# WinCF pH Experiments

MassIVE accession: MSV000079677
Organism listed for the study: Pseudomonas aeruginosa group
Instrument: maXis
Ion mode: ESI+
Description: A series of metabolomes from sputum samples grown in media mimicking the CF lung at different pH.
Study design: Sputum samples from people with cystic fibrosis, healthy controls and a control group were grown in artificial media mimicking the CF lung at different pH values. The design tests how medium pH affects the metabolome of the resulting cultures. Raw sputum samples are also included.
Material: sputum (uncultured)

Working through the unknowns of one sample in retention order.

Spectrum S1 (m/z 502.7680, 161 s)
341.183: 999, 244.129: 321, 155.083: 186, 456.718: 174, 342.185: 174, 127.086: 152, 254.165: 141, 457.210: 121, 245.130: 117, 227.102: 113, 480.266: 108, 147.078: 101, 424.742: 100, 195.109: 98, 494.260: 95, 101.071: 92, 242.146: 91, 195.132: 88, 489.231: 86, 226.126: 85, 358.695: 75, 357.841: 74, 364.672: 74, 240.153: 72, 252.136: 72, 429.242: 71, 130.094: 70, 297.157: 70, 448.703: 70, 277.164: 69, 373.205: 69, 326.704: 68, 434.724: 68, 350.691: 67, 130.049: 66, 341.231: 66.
By mass alone: 130.049 C5H8NO3+, 101.071 C4H9N2O+.

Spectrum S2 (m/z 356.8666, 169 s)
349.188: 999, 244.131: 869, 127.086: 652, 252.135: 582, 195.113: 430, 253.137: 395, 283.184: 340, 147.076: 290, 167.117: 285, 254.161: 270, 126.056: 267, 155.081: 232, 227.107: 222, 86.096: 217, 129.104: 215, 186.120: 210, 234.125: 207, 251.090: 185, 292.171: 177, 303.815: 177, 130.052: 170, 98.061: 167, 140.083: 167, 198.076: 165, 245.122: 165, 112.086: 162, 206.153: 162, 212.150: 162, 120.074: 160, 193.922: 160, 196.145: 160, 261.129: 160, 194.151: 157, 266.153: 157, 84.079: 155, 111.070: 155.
By mass alone: 147.076 C5H11N2O3+, 86.096 C5H12N+.

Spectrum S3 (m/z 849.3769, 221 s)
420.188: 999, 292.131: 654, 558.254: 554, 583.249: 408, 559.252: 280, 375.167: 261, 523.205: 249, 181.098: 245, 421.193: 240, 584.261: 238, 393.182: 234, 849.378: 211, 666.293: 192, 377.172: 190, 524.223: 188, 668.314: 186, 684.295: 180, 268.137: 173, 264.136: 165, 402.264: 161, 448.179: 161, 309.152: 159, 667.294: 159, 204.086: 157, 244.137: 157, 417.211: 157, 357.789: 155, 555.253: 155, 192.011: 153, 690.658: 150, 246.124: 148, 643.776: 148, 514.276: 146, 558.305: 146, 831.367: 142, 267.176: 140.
Likely formula C41H52N8O12 ([M+H]+, ion C41H53N8O12+). Likely class: Polypeptides. This scan alone may not settle the call.
Assigned peaks: 849.378: C41H53N8O12+ (precursor) | 831.367: C41H51N8O11+ loss of H2O | 309.152: C9H21N6O6+ | 267.176: C8H23N6O4+ | 246.124: C13H16N3O2+ | 204.086: C8H14NO5+
Structure candidates for C41H52N8O12 [M+H]+, most likely first: CC(O)C(NC(=O)C(Cc1ccc(O)cc1)NC(=O)C(CCC(N)=O)NC(=O)C(CCC(N)=O)NC(=O)C(N)Cc1ccc(O)cc1)C(=O)NC(Cc1ccccc1)C(=O)O (in silico), p=15% | something else, p=85%

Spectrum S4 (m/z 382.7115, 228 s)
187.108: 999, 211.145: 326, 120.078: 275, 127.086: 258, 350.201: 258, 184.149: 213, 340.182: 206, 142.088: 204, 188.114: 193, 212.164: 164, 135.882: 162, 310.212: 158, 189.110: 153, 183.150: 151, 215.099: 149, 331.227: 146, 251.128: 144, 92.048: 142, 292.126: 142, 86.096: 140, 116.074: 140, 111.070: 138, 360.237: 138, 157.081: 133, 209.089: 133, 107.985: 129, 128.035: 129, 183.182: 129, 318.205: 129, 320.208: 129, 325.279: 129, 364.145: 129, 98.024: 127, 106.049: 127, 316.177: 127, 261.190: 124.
By mass alone: 128.035 C5H6NO3+, 106.049 C3H8NO3+, 98.024 C4H4NO2+, 86.096 C5H12N+.

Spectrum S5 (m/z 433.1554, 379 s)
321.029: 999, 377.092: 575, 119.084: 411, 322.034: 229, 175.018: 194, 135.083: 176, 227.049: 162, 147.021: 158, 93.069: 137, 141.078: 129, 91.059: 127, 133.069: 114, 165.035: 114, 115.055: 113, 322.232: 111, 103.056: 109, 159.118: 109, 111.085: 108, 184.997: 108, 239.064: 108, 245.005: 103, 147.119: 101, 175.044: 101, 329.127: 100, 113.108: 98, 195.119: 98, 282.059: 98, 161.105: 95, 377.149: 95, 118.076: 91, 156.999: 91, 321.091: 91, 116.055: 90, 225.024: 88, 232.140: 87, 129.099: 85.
Losses from the precursor: C4H8 to 377.092. By mass alone: 115.055 C9H7+, 113.108 C6H13N2+, 93.069 C7H9+.

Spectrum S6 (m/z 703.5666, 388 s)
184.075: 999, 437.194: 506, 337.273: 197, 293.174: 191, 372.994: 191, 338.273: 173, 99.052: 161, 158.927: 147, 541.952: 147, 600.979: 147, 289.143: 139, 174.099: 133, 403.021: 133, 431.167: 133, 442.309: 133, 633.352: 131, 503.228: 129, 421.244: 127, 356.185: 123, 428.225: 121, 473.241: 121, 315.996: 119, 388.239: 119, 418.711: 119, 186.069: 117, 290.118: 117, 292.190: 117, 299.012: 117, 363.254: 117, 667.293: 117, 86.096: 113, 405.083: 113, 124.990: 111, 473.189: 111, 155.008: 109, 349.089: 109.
By mass alone: 86.096 C5H12N+.

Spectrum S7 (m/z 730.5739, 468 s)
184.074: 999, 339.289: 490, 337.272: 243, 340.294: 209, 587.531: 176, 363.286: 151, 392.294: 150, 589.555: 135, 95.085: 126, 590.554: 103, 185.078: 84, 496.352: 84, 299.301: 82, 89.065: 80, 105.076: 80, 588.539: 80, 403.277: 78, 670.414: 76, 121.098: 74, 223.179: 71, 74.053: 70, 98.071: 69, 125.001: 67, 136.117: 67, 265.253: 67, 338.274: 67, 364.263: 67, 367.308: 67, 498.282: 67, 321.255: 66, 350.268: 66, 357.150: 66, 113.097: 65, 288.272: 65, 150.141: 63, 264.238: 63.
Tentative composition C41H81NO7P+. Likely class: Glycerophospholipids.
Assigned peaks: 589.555: C39H73O3+ | 364.263: C25H34NO+ | 350.268: C21H36NO3+ | 339.289: C21H39O3+ | 337.272: C21H37O3+ | 321.255: C17H38O3P+ | 265.253: C18H33O+ | 95.085: C7H11+

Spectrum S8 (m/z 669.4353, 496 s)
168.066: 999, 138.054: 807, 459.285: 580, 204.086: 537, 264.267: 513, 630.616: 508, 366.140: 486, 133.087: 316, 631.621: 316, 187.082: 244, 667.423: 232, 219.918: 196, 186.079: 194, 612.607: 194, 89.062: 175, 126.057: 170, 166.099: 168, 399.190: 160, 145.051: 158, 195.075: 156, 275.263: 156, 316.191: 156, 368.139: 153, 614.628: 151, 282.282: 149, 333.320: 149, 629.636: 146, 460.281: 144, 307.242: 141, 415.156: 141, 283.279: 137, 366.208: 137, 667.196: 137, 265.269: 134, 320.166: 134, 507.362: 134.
By mass alone: 168.066 C8H10NO3+.

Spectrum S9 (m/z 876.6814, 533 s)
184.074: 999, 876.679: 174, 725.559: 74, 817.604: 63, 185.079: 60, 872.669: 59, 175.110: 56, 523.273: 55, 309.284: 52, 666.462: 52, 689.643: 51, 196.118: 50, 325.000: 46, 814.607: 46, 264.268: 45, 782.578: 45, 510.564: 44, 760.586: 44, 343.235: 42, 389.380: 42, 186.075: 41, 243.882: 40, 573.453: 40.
Probably PC O-44:6, C52H94NO7P, as [M+H]+.
Assigned peaks: 876.679: C52H95NO7P+ (precursor) | 817.604: C49H86O7P+ loss of C3H9N | 814.607: C49H85NO6P+ loss of C3H10O | 689.643: C45H85O4+ | 389.380: C27H49O+ | 264.268: C18H34N+ | 186.075: C8H12NO4+ | 184.074: C5H15NO4P+

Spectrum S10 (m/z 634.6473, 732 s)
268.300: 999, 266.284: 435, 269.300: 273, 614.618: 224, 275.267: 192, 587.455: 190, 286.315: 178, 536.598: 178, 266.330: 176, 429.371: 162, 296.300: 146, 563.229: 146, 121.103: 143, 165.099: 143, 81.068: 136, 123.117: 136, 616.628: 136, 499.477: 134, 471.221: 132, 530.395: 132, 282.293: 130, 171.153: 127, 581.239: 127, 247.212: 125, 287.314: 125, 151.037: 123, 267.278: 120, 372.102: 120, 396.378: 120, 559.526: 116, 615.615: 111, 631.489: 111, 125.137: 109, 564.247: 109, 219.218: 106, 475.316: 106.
Tentative composition C42H84NO2+. This scan alone may not settle the call. Much of the strong signal is not assigned to this ion.
